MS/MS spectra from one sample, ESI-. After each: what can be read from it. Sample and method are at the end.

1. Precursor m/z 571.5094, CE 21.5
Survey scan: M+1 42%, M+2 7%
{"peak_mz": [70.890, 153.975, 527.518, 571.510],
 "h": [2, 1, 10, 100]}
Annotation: Tentative composition C38H67O3-. Retention 21.2 min.
Peak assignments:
m/z 527.518 C37H67O- (loss of CO2)
m/z 571.510 precursor

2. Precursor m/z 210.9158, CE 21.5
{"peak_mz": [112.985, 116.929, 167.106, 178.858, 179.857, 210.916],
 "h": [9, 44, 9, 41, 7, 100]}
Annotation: Reads as inorganic or metal-containing ion. Retention 21.2 min.

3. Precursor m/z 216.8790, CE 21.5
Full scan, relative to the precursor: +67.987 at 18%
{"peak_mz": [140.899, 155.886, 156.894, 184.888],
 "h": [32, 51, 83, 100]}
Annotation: Reads as inorganic or metal-containing ion. Retention 21.3 min.

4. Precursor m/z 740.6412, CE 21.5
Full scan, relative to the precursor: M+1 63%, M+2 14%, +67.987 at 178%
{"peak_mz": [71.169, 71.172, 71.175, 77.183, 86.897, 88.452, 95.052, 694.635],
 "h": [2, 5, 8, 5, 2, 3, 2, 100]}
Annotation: Ion formula C44H86NO7-; adduct and structure open. Class: Sphingolipids. Retention 21.2 min.
Peak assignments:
m/z 694.635 C43H84NO5- (loss of CH2O2)

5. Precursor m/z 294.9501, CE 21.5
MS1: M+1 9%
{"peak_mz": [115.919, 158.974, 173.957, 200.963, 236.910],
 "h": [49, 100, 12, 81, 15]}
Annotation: Reads as inorganic or metal-containing ion. Retention 21.3 min.

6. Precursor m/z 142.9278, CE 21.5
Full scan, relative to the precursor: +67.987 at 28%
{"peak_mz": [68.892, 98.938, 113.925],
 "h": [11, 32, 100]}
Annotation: Reads as inorganic or metal-containing ion. Retention 21.3 min.

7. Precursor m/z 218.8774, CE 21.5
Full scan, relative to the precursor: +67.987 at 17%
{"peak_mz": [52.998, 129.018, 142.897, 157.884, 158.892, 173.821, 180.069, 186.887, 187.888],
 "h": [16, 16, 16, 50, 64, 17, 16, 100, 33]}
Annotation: Reads as inorganic or metal-containing ion. Retention 21.3 min.

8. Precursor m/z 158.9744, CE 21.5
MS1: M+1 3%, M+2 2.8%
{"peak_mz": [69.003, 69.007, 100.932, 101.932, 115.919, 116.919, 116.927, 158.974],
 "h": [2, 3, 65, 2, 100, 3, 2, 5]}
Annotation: Reads as inorganic or metal-containing ion. Retention 21.2 min.

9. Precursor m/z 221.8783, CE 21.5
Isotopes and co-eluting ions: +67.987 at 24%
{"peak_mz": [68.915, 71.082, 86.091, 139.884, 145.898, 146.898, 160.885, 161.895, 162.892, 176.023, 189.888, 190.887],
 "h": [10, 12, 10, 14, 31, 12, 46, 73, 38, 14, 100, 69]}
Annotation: Reads as inorganic or metal-containing ion. Retention 21.3 min.

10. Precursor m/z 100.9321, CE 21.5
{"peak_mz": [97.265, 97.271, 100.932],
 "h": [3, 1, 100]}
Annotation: Reads as inorganic or metal-containing ion. This scan alone may not settle the call. Retention 21.3 min.

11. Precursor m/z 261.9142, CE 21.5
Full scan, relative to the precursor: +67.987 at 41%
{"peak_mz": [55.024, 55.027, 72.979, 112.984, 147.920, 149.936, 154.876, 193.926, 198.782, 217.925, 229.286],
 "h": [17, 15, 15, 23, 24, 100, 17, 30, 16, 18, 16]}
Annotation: Reads as inorganic or metal-containing ion. Retention 21.3 min.

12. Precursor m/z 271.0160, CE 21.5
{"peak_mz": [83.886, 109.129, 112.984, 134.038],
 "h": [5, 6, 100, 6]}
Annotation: Reads as inorganic or metal-containing ion. Retention 21.2 min.

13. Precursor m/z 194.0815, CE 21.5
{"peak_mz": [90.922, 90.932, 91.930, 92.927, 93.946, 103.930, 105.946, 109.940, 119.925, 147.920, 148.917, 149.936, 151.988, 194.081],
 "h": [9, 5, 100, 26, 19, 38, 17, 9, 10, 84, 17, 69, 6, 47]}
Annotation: Reads as inorganic or metal-containing ion. The spectrum may be mixed. Retention 21.3 min.

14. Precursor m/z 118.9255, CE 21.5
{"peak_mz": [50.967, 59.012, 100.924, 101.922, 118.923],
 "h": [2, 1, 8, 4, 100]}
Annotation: Reads as inorganic or metal-containing ion. The spectrum may be mixed. Retention 21.2 min.

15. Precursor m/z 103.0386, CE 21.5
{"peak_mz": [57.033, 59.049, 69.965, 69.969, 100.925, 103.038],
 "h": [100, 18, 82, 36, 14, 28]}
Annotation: Neutral losses: CO2 to 59.049, CH2O2 to 57.033. No confident formula. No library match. Retention 21.3 min.

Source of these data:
Organism: Solanum lycopersicum
MS platform: Thermo Q Exactive Plus Orbitrap
Run details: material: roots; strain: Moneymaker; extract: isopropanol/chloroform/methanol lipid extraction; method: C30 reversed phase, negative mode; treatment: control (no waterlogging)
Project: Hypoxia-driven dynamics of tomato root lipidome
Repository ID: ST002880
